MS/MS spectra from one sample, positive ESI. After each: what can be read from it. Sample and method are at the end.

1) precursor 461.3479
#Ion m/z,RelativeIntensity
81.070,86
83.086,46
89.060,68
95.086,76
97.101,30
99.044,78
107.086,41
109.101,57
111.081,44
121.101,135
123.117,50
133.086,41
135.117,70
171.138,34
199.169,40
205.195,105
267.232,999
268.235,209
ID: Formula candidates: C25H49O7+ 0.63; C26H53O2S2+ 0.17. The first would be C25H48O7 as [M+H]+. Assuming C25H49O7+: assigned ions: 267.232 C17H31O2+, 205.195 C15H25+, 111.081 C7H11O+, 109.101 C8H13+, 107.086 C8H11+, 99.044 C5H7O2+, 95.086 C7H11+, 83.086 C6H11+, 81.070 C6H9+. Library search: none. Retention 414 s.

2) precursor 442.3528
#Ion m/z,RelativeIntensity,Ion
76.076,42,C3H10NO+
85.029,253,C4H5O2+
102.055,66,C4H8NO2+
170.118,45,C9H16NO2+
188.128,999,C9H18NO3+
189.132,110,
206.139,109,C9H20NO4+
293.247,42,C19H33O2+
324.326,460,C21H42NO+
325.329,64,
ID: Likely formula C25H47NO5 ([M+H]+, ion C25H48NO5+). Retention 426 s.

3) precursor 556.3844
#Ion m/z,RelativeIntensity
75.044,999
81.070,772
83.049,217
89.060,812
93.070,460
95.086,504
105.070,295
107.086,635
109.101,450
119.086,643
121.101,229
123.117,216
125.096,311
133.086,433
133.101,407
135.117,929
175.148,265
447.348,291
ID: Formula candidates: C30H54NO8+ 0.67. Assuming C30H54NO8+: fragment formulas: 447.348 C28H47O4+, 175.148 C13H19+, 133.101 C10H13+, 125.096 C8H13O+, 119.086 C9H11+, 109.101 C8H13+, 107.086 C8H11+, 105.070 C8H9+, 95.086 C7H11+, 93.070 C7H9+, 83.049 C5H7O+, 81.070 C6H9+, 75.044 C3H7O2+. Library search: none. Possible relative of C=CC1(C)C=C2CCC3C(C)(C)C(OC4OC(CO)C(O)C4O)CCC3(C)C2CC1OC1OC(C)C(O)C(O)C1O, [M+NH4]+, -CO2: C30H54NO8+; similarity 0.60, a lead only. Retention 426 s.

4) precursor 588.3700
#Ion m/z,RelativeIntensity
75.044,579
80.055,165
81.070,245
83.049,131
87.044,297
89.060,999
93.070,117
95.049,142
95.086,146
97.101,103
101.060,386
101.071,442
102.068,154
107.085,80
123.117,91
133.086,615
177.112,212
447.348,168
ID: By mass alone: 107.085 C8H11+, 101.071 C4H9N2O+, 101.060 C5H9O2+, 97.101 C7H13+, 95.086 C7H11+, 93.070 C7H9+, 89.060 C4H9O2+, 87.044 C4H7O2+, 81.070 C6H9+, 75.044 C3H7O2+. Often a marker: 89.060 (polyethylene glycol unit); isomers are possible. Formula: undetermined. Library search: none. Retention 427 s.

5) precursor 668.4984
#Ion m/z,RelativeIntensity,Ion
80.055,42,
81.070,82,C6H9+
83.086,49,C6H11+
87.044,78,C4H7O2+
89.060,485,C4H9O2+
95.086,72,C7H11+
99.044,36,
102.068,49,
109.101,40,C8H13+
111.081,42,C7H11O+
121.101,117,
133.086,291,C6H13O3+
135.117,63,
177.112,101,C8H17O4+
213.185,38,
219.211,82,C16H27+
281.247,999,C18H33O2+
282.251,223,
ID: Likely formula C34H66O11 ([M+NH4]+, ion C34H70NO11+). Retention 428 s.
Chance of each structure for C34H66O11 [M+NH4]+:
CCCCCCC=CCCCCCCCC(=O)OCCOCCOCCOCCOCCOCCOCCOCCOCCO (in silico), p=0.20
not listed, p=0.80

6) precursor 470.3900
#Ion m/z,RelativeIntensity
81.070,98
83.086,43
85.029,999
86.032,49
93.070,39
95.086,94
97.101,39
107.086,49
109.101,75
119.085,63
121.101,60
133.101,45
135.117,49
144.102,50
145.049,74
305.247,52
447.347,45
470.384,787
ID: By mass alone: 119.085 C9H11+, 109.101 C8H13+, 95.086 C7H11+, 85.029 C4H5O2+, 81.070 C6H9+. Formula: undetermined. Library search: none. Retention 429 s.

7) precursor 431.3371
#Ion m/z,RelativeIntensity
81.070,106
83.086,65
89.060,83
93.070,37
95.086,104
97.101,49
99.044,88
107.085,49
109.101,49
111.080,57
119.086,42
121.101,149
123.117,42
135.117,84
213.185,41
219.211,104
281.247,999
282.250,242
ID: Formula candidates: C24H47O6+ 0.52. The first would be C24H46O6 as [M+H]+. Assuming C24H47O6+: peaks explained: 281.247 C18H33O2+, 219.211 C16H27+, 213.185 C13H25O2+, 119.086 C9H11+, 111.080 C7H11O+, 109.101 C8H13+, 107.085 C8H11+, 99.044 C5H7O2+, 97.101 C7H13+, 95.086 C7H11+, 83.086 C6H11+, 81.070 C6H9+. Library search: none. Retention 435 s.

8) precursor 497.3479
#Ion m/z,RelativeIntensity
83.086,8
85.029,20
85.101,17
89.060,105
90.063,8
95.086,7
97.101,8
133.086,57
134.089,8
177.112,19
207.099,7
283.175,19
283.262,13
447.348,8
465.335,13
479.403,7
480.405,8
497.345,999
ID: Formula candidates: C28H49O7+ 0.50. The first would be C28H48O7 as [M+H]+. Assuming C28H49O7+: peaks explained: 283.262 C18H35O2+, 283.175 C12H27O7+, 97.101 C7H13+, 95.086 C7H11+, 85.101 C6H13+, 85.029 C4H5O2+, 83.086 C6H11+. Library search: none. Retention 440 s.

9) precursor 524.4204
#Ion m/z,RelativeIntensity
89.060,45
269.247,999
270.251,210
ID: Formula candidates: C33H54N3O2+ 0.25. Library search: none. Retention 443 s.

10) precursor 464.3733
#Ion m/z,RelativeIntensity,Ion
81.070,37,
85.029,368,C4H5O2+
89.060,31,
95.086,51,C7H11+
109.101,36,
269.247,999,C17H33O2+
270.251,396,
271.254,51,
405.300,33,
464.374,155,C28H50NO4+ (precursor)
ID: Ion formula probably C28H50NO4+. Retention 443 s.

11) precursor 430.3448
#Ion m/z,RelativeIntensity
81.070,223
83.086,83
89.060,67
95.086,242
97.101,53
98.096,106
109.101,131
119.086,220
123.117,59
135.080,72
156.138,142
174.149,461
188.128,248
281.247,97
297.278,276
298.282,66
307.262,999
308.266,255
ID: By mass alone: 119.086 C9H11+, 109.101 C8H13+, 98.096 C6H12N+, 97.101 C7H13+, 95.086 C7H11+, 89.060 C4H9O2+, 83.086 C6H11+, 81.070 C6H9+. Formula candidates: C24H49NO3P+ 0.19. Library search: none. Retention 444 s.

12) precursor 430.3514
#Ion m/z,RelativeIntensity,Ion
81.070,335,C6H9+
89.060,366,
95.086,325,C7H11+
99.044,223,C5H7O2+
107.086,138,C8H11+
109.101,220,C8H13+
119.086,396,C9H11+
121.101,178,
123.117,142,
133.086,373,
133.101,161,C10H13+
151.097,189,C6H15O4+
161.133,139,C12H17+
174.149,130,C9H20NO2+
245.226,396,
263.237,211,
307.263,999,C20H35O2+
308.266,260,
ID: Ion formula probably C22H49NNaO5+. Another ion of the same compound would help confirm this. Retention 453 s.

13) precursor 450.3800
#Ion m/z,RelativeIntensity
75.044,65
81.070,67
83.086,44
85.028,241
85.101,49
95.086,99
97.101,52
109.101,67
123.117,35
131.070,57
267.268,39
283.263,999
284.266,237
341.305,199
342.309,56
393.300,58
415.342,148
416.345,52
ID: Likely formula C24H48O6 ([M+NH4]+, ion C24H52NO6+). Much of the strong signal is not assigned to this ion. Retention 454 s.

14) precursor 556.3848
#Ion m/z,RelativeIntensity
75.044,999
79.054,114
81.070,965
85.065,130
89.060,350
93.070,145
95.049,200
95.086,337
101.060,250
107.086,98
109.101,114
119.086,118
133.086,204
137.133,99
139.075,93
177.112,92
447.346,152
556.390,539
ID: Formula candidates: C30H54NO8+ 0.64. Assuming C30H54NO8+: assigned ions: 447.346 C28H47O4+, 139.075 C8H11O2+, 137.133 C10H17+, 119.086 C9H11+, 109.101 C8H13+, 107.086 C8H11+, 101.060 C5H9O2+, 95.086 C7H11+, 95.049 C6H7O+, 93.070 C7H9+, 85.065 C5H9O+, 81.070 C6H9+, 79.054 C6H7+, 75.044 C3H7O2+. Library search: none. Retention 455 s.

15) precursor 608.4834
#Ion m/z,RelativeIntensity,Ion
81.070,120,C6H9+
83.086,80,C6H11+
85.101,44,C6H13+
89.060,94,
95.086,130,C7H11+
97.101,80,C7H13+
109.101,83,C8H13+
121.101,74,
133.086,48,
135.117,56,
309.278,373,
310.281,84,
311.257,186,
313.273,196,C19H37O3+
337.274,129,C21H37O3+
339.290,241,C21H39O3+
575.504,178,
608.487,999,C34H67NNaO6+ (precursor)
ID: A weak lead: Cer 34:1;O5, C34H67NO6, [M+Na]+. Another ion of the same compound would help confirm this. Retention 473 s.

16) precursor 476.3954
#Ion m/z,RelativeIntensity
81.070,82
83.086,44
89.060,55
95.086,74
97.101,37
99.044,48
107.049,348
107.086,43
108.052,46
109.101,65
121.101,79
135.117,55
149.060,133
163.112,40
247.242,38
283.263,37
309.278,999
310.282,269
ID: Likely formula C26H50O6 ([M+NH4]+, ion C26H54NO6+). Much of the strong signal is not assigned to this ion. Retention 475 s.

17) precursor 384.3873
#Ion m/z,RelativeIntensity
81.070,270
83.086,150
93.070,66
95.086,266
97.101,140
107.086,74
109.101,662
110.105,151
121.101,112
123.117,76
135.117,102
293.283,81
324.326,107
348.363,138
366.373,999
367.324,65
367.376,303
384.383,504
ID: By mass alone: 109.101 C8H13+, 107.086 C8H11+, 97.101 C7H13+, 95.086 C7H11+, 93.070 C7H9+, 83.086 C6H11+, 81.070 C6H9+. Formula: undetermined. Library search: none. Retention 477 s.

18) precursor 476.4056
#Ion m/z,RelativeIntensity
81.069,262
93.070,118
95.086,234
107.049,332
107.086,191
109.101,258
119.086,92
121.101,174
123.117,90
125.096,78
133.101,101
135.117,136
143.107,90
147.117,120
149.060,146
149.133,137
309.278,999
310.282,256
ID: By mass alone: 149.133 C11H17+, 147.117 C11H15+, 133.101 C10H13+, 119.086 C9H11+, 109.101 C8H13+, 107.086 C8H11+, 95.086 C7H11+, 93.070 C7H9+, 81.069 C6H9+. Formula: undetermined. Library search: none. Retention 479 s.

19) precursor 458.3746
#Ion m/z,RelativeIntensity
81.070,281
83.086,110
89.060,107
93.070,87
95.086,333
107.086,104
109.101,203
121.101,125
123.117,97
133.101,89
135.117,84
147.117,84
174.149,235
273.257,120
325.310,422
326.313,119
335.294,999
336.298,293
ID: By mass alone: 147.117 C11H15+, 133.101 C10H13+, 109.101 C8H13+, 107.086 C8H11+, 95.086 C7H11+, 93.070 C7H9+, 89.060 C4H9O2+, 83.086 C6H11+, 81.070 C6H9+. Formula candidates: C28H48N3O2+ 0.29. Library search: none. Retention 481 s.

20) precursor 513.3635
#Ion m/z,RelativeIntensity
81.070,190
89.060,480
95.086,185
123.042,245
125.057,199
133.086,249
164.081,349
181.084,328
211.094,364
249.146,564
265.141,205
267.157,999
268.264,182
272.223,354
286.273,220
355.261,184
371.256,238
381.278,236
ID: By mass alone: 95.086 C7H11+, 89.060 C4H9O2+, 81.070 C6H9+. Often a marker: 89.060 (polyethylene glycol unit); isomers are possible. Formula: undetermined. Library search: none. Retention 483 s.

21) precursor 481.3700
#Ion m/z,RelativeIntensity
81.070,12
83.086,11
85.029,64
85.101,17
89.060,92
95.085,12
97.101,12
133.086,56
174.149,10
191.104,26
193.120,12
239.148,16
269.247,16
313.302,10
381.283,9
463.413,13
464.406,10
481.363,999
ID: By mass alone: 97.101 C7H13+, 95.085 C7H11+, 89.060 C4H9O2+, 85.101 C6H13+, 85.029 C4H5O2+, 83.086 C6H11+, 81.070 C6H9+. Often a marker: 89.060 (polyethylene glycol unit); isomers are possible. Formula: undetermined. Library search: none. Retention 485 s.

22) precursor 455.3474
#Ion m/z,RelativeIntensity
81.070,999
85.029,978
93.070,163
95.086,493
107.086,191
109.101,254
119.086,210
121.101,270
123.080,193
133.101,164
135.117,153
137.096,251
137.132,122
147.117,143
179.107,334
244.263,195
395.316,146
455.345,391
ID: Formula candidates: C25H47N2O5+ 0.52. Assuming C25H47N2O5+: fragment formulas: 395.316 C24H43O4+, 244.263 C15H34NO+, 179.107 C11H15O2+, 147.117 C11H15+, 137.132 C10H17+, 137.096 C9H13O+, 133.101 C10H13+, 123.080 C8H11O+, 119.086 C9H11+, 109.101 C8H13+, 107.086 C8H11+, 95.086 C7H11+, 93.070 C7H9+, 85.029 C4H5O2+, 81.070 C6H9+. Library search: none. Retention 486 s.

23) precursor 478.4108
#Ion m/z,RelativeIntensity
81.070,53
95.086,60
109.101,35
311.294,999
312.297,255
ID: Likely formula C26H52O6 ([M+NH4]+, ion C26H56NO6+). Much of the strong signal is not assigned to this ion. Retention 491 s.

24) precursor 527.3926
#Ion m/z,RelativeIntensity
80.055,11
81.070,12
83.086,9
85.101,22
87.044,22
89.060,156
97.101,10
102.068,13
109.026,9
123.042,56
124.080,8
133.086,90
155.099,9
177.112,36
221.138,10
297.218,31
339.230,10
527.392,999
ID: By mass alone: 97.101 C7H13+, 89.060 C4H9O2+, 87.044 C4H7O2+, 85.101 C6H13+, 83.086 C6H11+, 81.070 C6H9+. Often a marker: 89.060 (polyethylene glycol unit); isomers are possible. Formula: undetermined. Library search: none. Retention 497 s.

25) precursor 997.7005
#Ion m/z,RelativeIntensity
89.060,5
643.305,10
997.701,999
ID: Ion formula C50H102NaO17+; adduct and structure open. Another ion of the same compound would help confirm this. Retention 502 s.

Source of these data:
Listed for the study as a whole: Homo sapiens, Propionibacterium acnes
Instrument: Q Exactive
Preparation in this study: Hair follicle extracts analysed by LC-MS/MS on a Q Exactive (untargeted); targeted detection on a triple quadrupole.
Dataset: hair follicles propimycin detection
